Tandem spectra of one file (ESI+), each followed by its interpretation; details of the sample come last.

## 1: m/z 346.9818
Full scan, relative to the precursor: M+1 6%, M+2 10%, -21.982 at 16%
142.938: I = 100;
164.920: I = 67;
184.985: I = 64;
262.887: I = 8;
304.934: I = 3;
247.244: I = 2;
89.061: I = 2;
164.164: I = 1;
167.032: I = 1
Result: Likely inorganic or metal-containing ion. Elutes at 1.7 min.

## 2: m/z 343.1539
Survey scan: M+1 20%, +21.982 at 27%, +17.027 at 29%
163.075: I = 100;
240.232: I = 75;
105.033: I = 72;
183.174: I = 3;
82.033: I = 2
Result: [M+H]+ of C20H22O5; best candidate, uncertain: Di(propylene glycol) dibenzoate, CC(COCC(C)OC(=O)c1ccccc1)OC(=O)c1ccccc1. Elutes at 2.3 min.
Ranked candidates for C20H22O5 [M+H]+: Di(propylene glycol) dibenzoate, CC(COCC(C)OC(=O)c1ccccc1)OC(=O)c1ccccc1, p=0.58; 2-(2-benzoyloxypropoxy)propyl benzoate, CC(COC(=O)c1ccccc1)OCC(C)OC(=O)c1ccccc1, p=0.11; 3-(3-benzoyloxypropoxy)propyl benzoate, O=C(OCCCOCCCOC(=O)c1ccccc1)c1ccccc1, p=0.10; 2-(1-benzoyloxypropan-2-yloxy)propyl benzoate, CC(COC(=O)c1ccccc1)OC(C)COC(=O)c1ccccc1, p=0.09; something else, p=0.12
Annotated peaks: 163.075 C10H11O2+; 105.033 C7H5O+

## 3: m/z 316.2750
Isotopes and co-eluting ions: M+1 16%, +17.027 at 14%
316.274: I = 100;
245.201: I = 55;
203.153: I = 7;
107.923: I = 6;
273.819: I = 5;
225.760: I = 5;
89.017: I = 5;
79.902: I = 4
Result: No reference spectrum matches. Ranked ion formulas (unconfirmed): C20H34N3+ (47% of fragment height). Elutes at 1.1 min.

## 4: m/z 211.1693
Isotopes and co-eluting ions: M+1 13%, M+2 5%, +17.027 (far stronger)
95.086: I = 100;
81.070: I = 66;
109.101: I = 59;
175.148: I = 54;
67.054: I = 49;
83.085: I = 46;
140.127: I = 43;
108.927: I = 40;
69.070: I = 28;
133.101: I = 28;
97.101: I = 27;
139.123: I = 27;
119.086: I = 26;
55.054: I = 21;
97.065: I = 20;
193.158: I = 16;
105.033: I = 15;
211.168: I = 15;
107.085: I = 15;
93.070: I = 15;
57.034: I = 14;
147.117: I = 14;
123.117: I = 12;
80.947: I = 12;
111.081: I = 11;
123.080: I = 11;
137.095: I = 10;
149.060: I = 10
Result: Probably FA 13:1;O, C13H24O3, as [M+H-H2O]+. Elutes at 1.9 min.
Annotated peaks: 211.168 C13H23O2+ (precursor); 193.158 C13H21O+ (loss of H2O); 175.148 C13H19+ (loss of 2 H2O); 147.117 C11H15+ (loss of C2H8O2); 137.095 C9H13O+ (loss of C4H10O); 133.101 C10H13+ (loss of C3H10O2); 123.117 C9H15+ (loss of C4H8O2); 123.080 C8H11O+ (loss of C5H12O); 111.081 C7H11O+; 109.101 C8H13+; 107.085 C8H11+; 97.101 C7H13+; 97.065 C6H9O+; 95.086 C7H11+; 93.070 C7H9+; 83.085 C6H11+; 81.070 C6H9+; 69.070 C5H9+; 67.054 C5H7+; 57.034 C3H5O+; 55.054 C4H7+

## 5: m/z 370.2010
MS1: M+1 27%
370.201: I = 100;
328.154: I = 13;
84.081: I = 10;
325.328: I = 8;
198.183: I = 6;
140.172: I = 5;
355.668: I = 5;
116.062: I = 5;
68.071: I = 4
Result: Ion formula probably C22H28NO4+. The call may need more than this one scan. Elutes at 11.6 min.

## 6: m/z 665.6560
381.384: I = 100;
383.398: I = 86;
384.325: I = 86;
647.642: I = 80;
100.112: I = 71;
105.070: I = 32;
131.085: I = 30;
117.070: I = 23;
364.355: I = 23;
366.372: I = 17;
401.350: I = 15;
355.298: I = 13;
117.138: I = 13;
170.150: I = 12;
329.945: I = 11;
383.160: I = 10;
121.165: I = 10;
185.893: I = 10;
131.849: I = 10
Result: Ion formula probably C42H85N2O3+. The spectrum may be mixed. Elutes at 13.8 min.
Ranked candidates for C42H84N2O3 [M+H]+: CCCCCCCCCCCCCCCCCC(=O)NCCCCCCNC(=O)CCCCCCCCCCC(O)CCCCCC (in silico), p=0.15; something else, p=0.85
Annotated peaks: 647.642 C42H83N2O2+ (loss of H2O); 383.398 C24H51N2O+; 381.384 C24H49N2O+; 366.372 C24H48NO+; 364.355 C24H46NO+; 355.298 C25H39O+; 131.085 C10H11+; 117.138 C6H17N2+; 117.070 C9H9+; 105.070 C8H9+; 100.112 C6H14N+

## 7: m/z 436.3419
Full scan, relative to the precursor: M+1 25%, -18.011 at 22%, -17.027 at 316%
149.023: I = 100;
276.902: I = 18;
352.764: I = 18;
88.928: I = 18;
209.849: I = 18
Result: Ion formula probably C26H46NO4+. Elutes at 15.8 min.
Annotated peaks: 149.023 C8H5O3+

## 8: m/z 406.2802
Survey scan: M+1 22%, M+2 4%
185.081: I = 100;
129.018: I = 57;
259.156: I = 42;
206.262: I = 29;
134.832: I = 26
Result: Ion formula probably C20H40NO7+. The call may need more than this one scan. Elutes at 4.8 min.
Ranked candidates for C20H36O7 [M+NH4]+: CCCCCCOC(=O)C(O)(CC(=O)OCCCC)CC(=O)OCCCC, p=0.11; CCCCCCOC(=O)CC(O)(CC(=O)OCCCC)C(=O)OCCCC (in silico), p=0.06; something else, p=0.83
Annotated peaks: 185.081 C9H13O4+; 129.018 C5H5O4+

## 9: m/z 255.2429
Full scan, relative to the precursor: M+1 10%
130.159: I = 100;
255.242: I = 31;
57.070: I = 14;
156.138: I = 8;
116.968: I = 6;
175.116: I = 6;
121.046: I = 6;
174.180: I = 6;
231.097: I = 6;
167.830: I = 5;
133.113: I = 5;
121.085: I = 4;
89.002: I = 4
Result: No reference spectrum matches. Ranked ion formulas (unconfirmed): C15H31N2O+ (50% of fragment height). Top candidate: [M+H]+ of C15H30N2O. If C15H31N2O+: main product ions: 156.138 C9H18NO+, 130.159 C8H20N+, 57.070 C4H9+. Elutes at 14.4 min.

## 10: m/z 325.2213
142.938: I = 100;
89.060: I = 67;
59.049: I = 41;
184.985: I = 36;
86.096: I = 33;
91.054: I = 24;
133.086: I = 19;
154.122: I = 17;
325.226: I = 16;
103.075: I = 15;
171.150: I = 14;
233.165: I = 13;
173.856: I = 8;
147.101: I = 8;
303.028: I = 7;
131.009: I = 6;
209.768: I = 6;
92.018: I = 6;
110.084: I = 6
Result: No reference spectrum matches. No confident formula. Fragments with one fitting formula: 171.150 C9H19N2O+, 133.086 C6H13O3+, 91.054 C7H7+, 89.060 C4H9O2+, 86.096 C5H12N+, 59.049 C3H7O+. Commonly read as 133.086 (polyethylene glycol unit), 91.054 (benzyl or tropylium), 89.060 (polyethylene glycol unit), though other structures fit. The spectrum may be mixed. Elutes at 1.7 min.

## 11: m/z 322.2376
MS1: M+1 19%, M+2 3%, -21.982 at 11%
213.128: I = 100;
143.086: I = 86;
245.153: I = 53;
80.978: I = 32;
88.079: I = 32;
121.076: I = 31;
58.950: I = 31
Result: Ion formula probably C19H32NO3+. Much of the strong signal is not assigned to this ion. Elutes at 2.1 min.

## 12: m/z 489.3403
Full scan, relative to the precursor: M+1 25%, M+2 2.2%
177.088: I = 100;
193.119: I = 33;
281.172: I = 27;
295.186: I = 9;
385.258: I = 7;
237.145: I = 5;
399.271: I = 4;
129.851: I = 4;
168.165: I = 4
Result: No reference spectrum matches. No confident formula. Elutes at 2.2 min.

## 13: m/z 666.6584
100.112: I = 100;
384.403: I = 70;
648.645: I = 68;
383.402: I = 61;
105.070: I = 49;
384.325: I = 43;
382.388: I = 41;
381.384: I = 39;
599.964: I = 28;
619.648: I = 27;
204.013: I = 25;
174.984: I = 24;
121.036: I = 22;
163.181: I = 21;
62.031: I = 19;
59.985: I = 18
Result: Composition C42H85N2O3+; not identified further. What was isolated is the M+1 isotope of that ion. The spectrum may be mixed. Elutes at 14.1 min.

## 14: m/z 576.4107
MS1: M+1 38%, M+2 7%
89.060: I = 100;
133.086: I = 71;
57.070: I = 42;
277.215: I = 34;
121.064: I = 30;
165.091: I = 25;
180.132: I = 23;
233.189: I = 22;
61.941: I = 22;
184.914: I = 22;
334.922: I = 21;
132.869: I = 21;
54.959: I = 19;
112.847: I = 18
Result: [M+NH4]+ of C30H54O9; best candidate, uncertain: Anapoe-X-114, CC(C)(C)CC(C)(C)c1ccc(OCCOCCOCCOCCOCCOCCOCCOCCO)cc1. Elutes at 2.3 min.
Ranked candidates for C30H54O9 [M+NH4]+: Anapoe-X-114, CC(C)(C)CC(C)(C)c1ccc(OCCOCCOCCOCCOCCOCCOCCOCCO)cc1, p=0.67; something else, p=0.33
Annotated peaks: 277.215 C18H29O2+; 233.189 C16H25O+; 165.091 C10H13O2+; 133.086 C6H13O3+; 121.064 C8H9O+; 89.060 C4H9O2+; 57.070 C4H9+

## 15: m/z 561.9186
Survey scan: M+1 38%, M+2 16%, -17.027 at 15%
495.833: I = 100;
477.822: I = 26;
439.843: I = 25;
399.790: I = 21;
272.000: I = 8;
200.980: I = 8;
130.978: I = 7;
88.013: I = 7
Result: Likely inorganic or metal-containing ion. Elutes at 1.1 min.

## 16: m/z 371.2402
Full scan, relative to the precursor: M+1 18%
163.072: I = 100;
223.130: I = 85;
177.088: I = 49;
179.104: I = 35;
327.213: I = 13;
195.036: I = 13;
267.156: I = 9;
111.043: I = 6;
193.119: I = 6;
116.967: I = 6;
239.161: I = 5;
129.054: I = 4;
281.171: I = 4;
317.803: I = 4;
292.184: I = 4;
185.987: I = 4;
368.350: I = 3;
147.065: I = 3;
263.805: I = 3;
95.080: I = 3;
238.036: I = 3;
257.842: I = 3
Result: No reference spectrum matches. No confident formula. Elutes at 2.1 min.

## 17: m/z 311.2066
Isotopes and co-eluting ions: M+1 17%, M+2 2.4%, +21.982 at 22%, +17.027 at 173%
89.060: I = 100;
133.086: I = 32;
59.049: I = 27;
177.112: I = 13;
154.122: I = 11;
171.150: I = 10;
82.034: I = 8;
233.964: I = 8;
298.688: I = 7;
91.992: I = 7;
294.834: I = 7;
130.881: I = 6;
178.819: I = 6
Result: Likely formula C14H30O7 ([M+H]+, ion C14H31O7+). This scan alone may not settle the call. Elutes at 1.6 min.
Ranked candidates for C14H30O7 [M+H]+: CC(O)COC(C)COCCOCCOCCOCCO (in silico), p=0.07; CC(CO)OCC(C)OCCOCCOCCOCCO (in silico), p=0.06; CC(O)COCCOCCOCCOCCOCC(C)O (in silico), p=0.03; something else, p=0.84
Annotated peaks: 177.112 C8H17O4+; 133.086 C6H13O3+; 89.060 C4H9O2+; 59.049 C3H7O+

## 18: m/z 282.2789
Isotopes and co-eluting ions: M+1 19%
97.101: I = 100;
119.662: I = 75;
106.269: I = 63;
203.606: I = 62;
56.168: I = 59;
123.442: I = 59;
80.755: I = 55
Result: Composition C18H36NO+; not identified further. This scan alone may not settle the call. Much of the strong signal is not assigned to this ion. Elutes at 13.7 min.

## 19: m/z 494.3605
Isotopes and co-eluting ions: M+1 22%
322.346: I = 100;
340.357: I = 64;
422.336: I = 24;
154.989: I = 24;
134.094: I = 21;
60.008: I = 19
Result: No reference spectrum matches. Ranked ion formulas (unconfirmed): C25H53NO6P+ (87% of fragment height). Top candidate: [M+H]+ of C25H52NO6P. If C25H53NO6P+: assigned ions: 340.357 C22H46NO+, 322.346 C22H44N+, 154.989 C6H4O3P+, 60.008 CH2NO2+. Elutes at 13.5 min.

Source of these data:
Sample origin: Homo sapiens
MS platform: Thermo Q Exactive Orbitrap
Time: 24 hours
Method: reversed phase C30, positive mode
Strain: A549
Genotype: wild type
Material: lung cancer cells
This injection: chromatography: Reversed phase; Phenomenex Kinetex C18 (150 x 2.1mm,2.6um)
Title: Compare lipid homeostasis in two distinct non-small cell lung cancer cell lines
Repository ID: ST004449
